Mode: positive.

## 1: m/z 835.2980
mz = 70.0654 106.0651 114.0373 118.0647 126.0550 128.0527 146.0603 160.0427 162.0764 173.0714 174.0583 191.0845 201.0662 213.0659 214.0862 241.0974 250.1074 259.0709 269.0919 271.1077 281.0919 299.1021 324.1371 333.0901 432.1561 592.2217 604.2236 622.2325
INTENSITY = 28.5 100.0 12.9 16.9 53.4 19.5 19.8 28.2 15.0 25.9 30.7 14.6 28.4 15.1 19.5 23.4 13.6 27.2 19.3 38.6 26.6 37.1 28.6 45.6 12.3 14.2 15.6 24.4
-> Small ions: 162.0764 C6H12NO4+, 126.0550 C6H8NO2+, 118.0647 C8H8N+, 106.0651 C7H8N+, 70.0654 C4H8N+. Commonly read as 70.0654 (proline immonium), though other structures fit. No formula scored well. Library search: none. It comes off at 8.4 min.

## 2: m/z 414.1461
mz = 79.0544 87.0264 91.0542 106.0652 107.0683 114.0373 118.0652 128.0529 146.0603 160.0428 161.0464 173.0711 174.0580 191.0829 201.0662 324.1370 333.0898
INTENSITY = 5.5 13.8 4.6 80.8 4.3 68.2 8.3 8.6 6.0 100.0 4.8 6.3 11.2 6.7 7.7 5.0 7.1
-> Small ions: 118.0652 C8H8N+, 106.0652 C7H8N+, 79.0544 C6H7+. No formula scored well. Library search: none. It comes off at 9.0 min.

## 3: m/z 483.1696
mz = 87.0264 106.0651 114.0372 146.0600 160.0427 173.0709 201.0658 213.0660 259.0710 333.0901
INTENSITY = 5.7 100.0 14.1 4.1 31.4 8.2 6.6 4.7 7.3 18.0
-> [M+H]+ of C24H26N4O5S; a weak lead is CC1(C)SC2C(NC(=O)C(NC(=O)C(N)c3ccccc3)c3ccccc3)C(=O)N2C1C(=O)O or something close to it. Likely class: Peptidomimetics. It comes off at 8.8 min.
Fragment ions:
87.0264 = C4H7S+
106.0651 = C7H8N+
114.0372 = C5H8NS+
146.0600 = C9H8NO+
160.0427 = C6H10NO2S+
173.0709 = C10H9N2O+
259.0710 = C13H11N2O4+
333.0901 = C16H17N2O4S+
Ranked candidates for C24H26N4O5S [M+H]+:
CC1(C)SC2C(NC(=O)C(NC(=O)C(N)c3ccccc3)c3ccccc3)C(=O)N2C1C(=O)O, p=33%
CC1(C)SC2C(NC(=O)C(N)c3ccccc3)C(=O)N2C1C(=O)NC(C(=O)O)c1ccccc1, p=8%
not listed, p=59%

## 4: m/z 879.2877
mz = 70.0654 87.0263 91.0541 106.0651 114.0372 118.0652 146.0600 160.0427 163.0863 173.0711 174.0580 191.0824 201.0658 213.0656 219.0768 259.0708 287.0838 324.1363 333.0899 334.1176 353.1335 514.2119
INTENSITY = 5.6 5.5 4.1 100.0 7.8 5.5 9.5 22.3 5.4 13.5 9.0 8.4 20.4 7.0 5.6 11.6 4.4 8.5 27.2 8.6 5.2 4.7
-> Small ions: 118.0652 C8H8N+, 106.0651 C7H8N+, 70.0654 C4H8N+. No formula scored well. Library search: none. It comes off at 8.5 min.

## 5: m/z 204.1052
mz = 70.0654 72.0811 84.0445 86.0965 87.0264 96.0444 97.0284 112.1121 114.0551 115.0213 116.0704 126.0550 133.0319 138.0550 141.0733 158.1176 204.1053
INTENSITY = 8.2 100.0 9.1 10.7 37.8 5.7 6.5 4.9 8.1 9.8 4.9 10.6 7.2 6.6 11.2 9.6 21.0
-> [M+H]+ of C9H17NO2S; best candidate, uncertain: CC(C)C1NC(C(=O)O)C(C)(C)S1. It comes off at 8.6 min.
Fragment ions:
70.0654 = C4H8N+
72.0811 = C4H10N+
84.0445 = C4H6NO+
86.0965 = C5H12N+
87.0264 = C4H7S+
96.0444 = C5H6NO+
97.0284 = C5H5O2+
112.1121 = C7H14N+ (C2H4O2S lost)
114.0551 = C5H8NO2+ (C4H10S lost)
115.0213 = C5H7OS+ (C4H11NO lost)
116.0704 = C5H10NO2+ (C4H8S lost)
126.0550 = C6H8NO2+ (C3H10S lost)
133.0319 = C5H9O2S+ (C4H9N lost)
141.0733 = C8H13S+ (CH5NO2 lost)
158.1176 = C8H16NO2+ (CH2S lost)
204.1053 = precursor
Ranked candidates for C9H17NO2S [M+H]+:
CC(C)C1NC(C(=O)O)C(C)(C)S1, p=67%
5,5-dimethyl-2-propyl-1,3-thiazolidine-4-carboxylic acid, CCCC1NC(C(=O)O)C(C)(C)S1, p=9%
not listed, p=24%

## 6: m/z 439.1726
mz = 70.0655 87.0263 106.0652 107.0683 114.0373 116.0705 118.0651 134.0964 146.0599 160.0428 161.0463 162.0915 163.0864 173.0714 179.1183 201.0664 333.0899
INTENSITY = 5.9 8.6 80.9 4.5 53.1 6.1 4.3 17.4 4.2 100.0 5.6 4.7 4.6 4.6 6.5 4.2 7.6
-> Small ions: 134.0964 C9H12N+, 116.0705 C5H10NO2+, 106.0652 C7H8N+, 70.0655 C4H8N+. Ranked ion formulas (unconfirmed): C21H31N2O4S2+ 0.10. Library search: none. It comes off at 9.0 min.

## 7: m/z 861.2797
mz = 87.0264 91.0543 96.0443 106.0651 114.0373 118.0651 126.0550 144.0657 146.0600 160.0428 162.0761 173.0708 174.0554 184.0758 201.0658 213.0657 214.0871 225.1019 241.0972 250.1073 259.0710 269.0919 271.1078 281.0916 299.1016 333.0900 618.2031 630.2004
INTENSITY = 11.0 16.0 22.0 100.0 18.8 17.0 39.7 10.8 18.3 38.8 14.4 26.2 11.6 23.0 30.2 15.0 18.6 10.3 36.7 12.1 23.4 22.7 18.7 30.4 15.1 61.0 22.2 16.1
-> Small ions: 162.0761 C6H12NO4+, 144.0657 C6H10NO3+, 126.0550 C6H8NO2+, 118.0651 C8H8N+, 106.0651 C7H8N+, 96.0443 C5H6NO+, 91.0543 C7H7+. Commonly read as 91.0543 (benzyl or tropylium), though other structures fit. No formula scored well. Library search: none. It comes off at 8.9 min.

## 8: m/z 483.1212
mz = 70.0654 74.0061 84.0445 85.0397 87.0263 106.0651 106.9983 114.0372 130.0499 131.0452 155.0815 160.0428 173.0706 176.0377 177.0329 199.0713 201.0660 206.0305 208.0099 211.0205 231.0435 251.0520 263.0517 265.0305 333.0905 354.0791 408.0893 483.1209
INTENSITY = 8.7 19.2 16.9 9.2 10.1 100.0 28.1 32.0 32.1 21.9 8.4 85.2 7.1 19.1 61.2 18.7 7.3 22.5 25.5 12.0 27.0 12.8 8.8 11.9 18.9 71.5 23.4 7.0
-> Losses from the precursor: C2H5NO2 to 408.0893, C5H7NO3 to 354.0791. Ranked ion formulas (unconfirmed): C16H27N4O9S2+ 0.59. The first would be C16H26N4O9S2 as [M+H]+. If C16H27N4O9S2+: fragments: 408.0893 C14H22N3O7S2+, 354.0791 C11H20N3O6S2+, 333.0905 C8H21N4O6S2+, 208.0099 C6H10NO3S2+, 199.0713 C8H11N2O4+, 176.0377 C6H10NO3S+, 173.0706 C10H9N2O+, 160.0428 C6H10NO2S+, 155.0815 C7H11N2O2+, 131.0452 C4H7N2O3+, 130.0499 C5H8NO3+, 114.0372 C5H8NS+, 106.0651 C7H8N+, 87.0263 C4H7S+, 85.0397 C3H5N2O+, 84.0445 C4H6NO+, 74.0061 C2H4NS+, 70.0654 C4H8N+. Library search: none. It comes off at 9.0 min.

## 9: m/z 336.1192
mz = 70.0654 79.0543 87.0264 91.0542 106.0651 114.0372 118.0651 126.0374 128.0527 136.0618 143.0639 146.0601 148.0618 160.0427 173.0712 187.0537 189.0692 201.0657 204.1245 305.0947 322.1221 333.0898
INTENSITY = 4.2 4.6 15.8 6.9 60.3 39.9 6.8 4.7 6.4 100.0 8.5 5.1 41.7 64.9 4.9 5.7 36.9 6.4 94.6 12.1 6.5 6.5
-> Small ions: 148.0618 C6H6N5+, 136.0618 C5H6N5+, 118.0651 C8H8N+, 106.0651 C7H8N+, 91.0542 C7H7+. Commonly read as 136.0618 (protonated adenine), though other structures fit. No formula scored well. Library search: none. It comes off at 8.7 min.

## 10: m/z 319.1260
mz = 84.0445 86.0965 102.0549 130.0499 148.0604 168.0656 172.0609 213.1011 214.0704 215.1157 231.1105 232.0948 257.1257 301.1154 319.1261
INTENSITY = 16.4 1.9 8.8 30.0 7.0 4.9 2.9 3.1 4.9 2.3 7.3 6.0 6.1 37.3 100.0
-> Ion formula probably C14H20N2NaO5+. This scan alone may not settle the call. It comes off at 8.7 min.
Fragment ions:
84.0445 = C4H6NO+
86.0965 = C5H12N+
102.0549 = C4H8NO2+
130.0499 = C5H8NO3+
148.0604 = C5H10NO4+
168.0656 = C8H10NO3+
172.0609 = C7H10NO4+
214.0704 = C9H12NO5+
215.1157 = C11H16N2NaO+
231.1105 = C11H16N2NaO2+ (C3H4O3 lost)
232.0948 = C11H15NNaO3+ (C3H5NO2 lost)
257.1257 = C13H18N2NaO2+ (CH2O3 lost)
301.1154 = C14H18N2NaO4+ (H2O lost)
319.1261 = precursor

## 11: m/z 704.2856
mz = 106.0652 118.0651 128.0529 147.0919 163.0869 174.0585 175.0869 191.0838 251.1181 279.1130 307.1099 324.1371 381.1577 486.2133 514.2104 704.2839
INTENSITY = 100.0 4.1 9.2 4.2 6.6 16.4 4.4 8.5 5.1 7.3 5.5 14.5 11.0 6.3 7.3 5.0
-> C35H42N7O7S+; most likely C35H41N7O7S as [M+H]+. No structure assigned. It comes off at 9.0 min.
Fragment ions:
106.0652 = C7H8N+
118.0651 = C8H8N+
128.0529 = C6H10NS+
147.0919 = C9H11N2+
163.0869 = C9H11N2O+
174.0585 = C7H12NO2S+
175.0869 = C10H11N2O+
704.2839 = precursor

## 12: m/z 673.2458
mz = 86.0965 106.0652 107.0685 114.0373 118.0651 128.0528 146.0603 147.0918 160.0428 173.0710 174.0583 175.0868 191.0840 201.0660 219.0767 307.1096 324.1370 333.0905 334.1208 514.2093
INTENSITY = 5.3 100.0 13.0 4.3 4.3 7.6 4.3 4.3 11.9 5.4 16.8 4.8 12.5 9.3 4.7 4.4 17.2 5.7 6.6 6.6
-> [M+H]+ of C31H40N6O7S2; a weak lead is CC1(C)SC(CNC(=O)C(NC(=O)C(NC(=O)C(N)c2ccccc2)C2NC(C(=O)O)C(C)(C)S2)c2ccccc2)NC1C(=O)O or something close to it. Likely class: Carboxylic acids and derivatives. It comes off at 9.0 min.
Fragment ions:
86.0965 = C5H12N+
106.0652 = C7H8N+
114.0373 = C5H8NS+
118.0651 = C8H8N+
128.0528 = C6H10NS+
146.0603 = C9H8NO+
147.0918 = C9H11N2+
160.0428 = C6H10NO2S+
173.0710 = C10H9N2O+
174.0583 = C7H12NO2S+
175.0868 = C10H11N2O+
219.0767 = C11H11N2O3+
324.1370 = C15H22N3O3S+
Ranked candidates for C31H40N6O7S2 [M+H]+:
CC1(C)SC(CNC(=O)C(NC(=O)C(NC(=O)C(N)c2ccccc2)C2NC(C(=O)O)C(C)(C)S2)c2ccccc2)NC1C(=O)O, p=41%
not listed, p=59%

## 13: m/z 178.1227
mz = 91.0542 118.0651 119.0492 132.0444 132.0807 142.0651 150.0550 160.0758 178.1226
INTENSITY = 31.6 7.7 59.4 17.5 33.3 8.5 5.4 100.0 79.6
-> The ion is C11H16NO+. This scan alone may not settle the call. It comes off at 8.5 min.
Fragment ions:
91.0542 = C7H7+ (C4H9NO lost)
118.0651 = C8H8N+ (C3H8O lost)
119.0492 = C8H7O+ (C3H9N lost)
132.0807 = C9H10N+ (C2H6O lost)
178.1226 = precursor

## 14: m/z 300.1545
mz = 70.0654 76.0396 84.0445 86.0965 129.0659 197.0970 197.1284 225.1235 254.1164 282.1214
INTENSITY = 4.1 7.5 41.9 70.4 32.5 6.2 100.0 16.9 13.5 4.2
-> C13H22N3O5+; most likely C13H21N3O5 as [M+H]+. No structure assigned. It comes off at 8.4 min.
Fragment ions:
70.0654 = C4H8N+
76.0396 = C2H6NO2+
84.0445 = C4H6NO+
86.0965 = C5H12N+
129.0659 = C5H9N2O2+
197.1284 = C10H17N2O2+
225.1235 = C11H17N2O3+ (C2H5NO2 lost)

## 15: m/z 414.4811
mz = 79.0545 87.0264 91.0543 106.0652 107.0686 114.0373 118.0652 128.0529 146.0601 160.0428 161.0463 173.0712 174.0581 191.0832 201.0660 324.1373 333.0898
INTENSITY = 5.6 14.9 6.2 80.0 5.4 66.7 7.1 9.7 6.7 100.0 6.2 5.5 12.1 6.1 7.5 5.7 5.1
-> Small ions: 118.0652 C8H8N+, 106.0652 C7H8N+, 91.0543 C7H7+, 79.0545 C6H7+. No formula scored well. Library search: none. It comes off at 9.1 min.

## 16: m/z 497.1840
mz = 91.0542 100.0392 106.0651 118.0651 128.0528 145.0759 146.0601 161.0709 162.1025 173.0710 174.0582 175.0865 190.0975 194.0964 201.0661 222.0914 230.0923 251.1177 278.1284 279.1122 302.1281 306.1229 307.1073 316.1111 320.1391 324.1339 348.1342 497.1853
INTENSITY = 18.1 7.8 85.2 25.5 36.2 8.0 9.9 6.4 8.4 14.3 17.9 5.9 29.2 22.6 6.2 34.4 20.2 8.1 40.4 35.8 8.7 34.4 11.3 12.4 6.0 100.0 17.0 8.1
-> Ion formula probably C25H29N4O5S+. It comes off at 8.4 min.
Fragment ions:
91.0542 = C7H7+
100.0392 = C4H6NO2+
106.0651 = C7H8N+
118.0651 = C8H8N+
128.0528 = C6H10NS+
145.0759 = C9H9N2+
146.0601 = C9H8NO+
161.0709 = C9H9N2O+
162.1025 = C9H12N3+
173.0710 = C10H9N2O+
174.0582 = C7H12NO2S+
175.0865 = C10H11N2O+
190.0975 = C10H12N3O+
230.0923 = C12H12N3O2+
278.1284 = C17H16N3O+
302.1281 = C19H16N3O+
306.1229 = C18H16N3O2+
320.1391 = C19H18N3O2+
324.1339 = C18H18N3O3+
348.1342 = C20H18N3O3+
497.1853 = precursor

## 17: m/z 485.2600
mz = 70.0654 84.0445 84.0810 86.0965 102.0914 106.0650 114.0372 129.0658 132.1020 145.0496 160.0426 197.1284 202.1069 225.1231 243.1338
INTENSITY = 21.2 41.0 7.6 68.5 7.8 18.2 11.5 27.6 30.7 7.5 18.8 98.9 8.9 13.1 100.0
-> Ion formula probably C22H37N4O8+. It comes off at 8.6 min.
Fragment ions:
70.0654 = C4H8N+
84.0445 = C4H6NO+
84.0810 = C5H10N+
86.0965 = C5H12N+
102.0914 = C5H12NO+
106.0650 = C7H8N+
129.0658 = C5H9N2O2+
132.1020 = C6H14NO2+
145.0496 = C6H9O4+
197.1284 = C10H17N2O2+
202.1069 = C9H16NO4+
225.1231 = C11H17N2O3+
243.1338 = C11H19N2O4+

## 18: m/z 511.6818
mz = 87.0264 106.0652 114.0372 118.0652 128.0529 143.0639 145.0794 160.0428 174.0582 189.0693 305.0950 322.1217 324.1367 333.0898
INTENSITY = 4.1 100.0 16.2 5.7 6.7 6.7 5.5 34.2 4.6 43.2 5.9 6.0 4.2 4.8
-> Small ions: 118.0652 C8H8N+, 106.0652 C7H8N+. No formula scored well. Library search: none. It comes off at 8.8 min.

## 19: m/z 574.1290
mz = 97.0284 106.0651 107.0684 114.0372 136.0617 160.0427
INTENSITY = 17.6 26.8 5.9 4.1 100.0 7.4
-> C19H25N7O12P+; most likely C19H24N7O12P as [M+H]+. No structure assigned. It comes off at 8.7 min.
Fragment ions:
97.0284 = C5H5O2+
106.0651 = C7H8N+
136.0617 = C5H6N5+
Ranked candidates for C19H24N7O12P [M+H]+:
Nc1ncnc2c1ncn2C1OC(CO)C(OP(=O)(O)OCC2OC(n3ccc(=O)[nH]c3=O)C(O)C2O)C1O, p=20%
Uridylyladenosine, Nc1ncnc2c1ncn2C1OC(COP(=O)(O)OC2C(CO)OC(n3ccc(=O)[nH]c3=O)C2O)C(O)C1O, p=13%
Nc1ncnc2c1ncn2C1OC(COP(=O)(O)OC2C(O)C(CO)OC2n2ccc(O)nc2=O)C(O)C1O, p=5%
not listed, p=62%

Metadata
Species: Penicillium
Instrument: Q Exactive
Method: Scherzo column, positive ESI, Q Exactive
Material: fungal Filtrate
Extract: methanol-water (1:1)
Dataset: Tomato Endophyte Positive Mode
Accession: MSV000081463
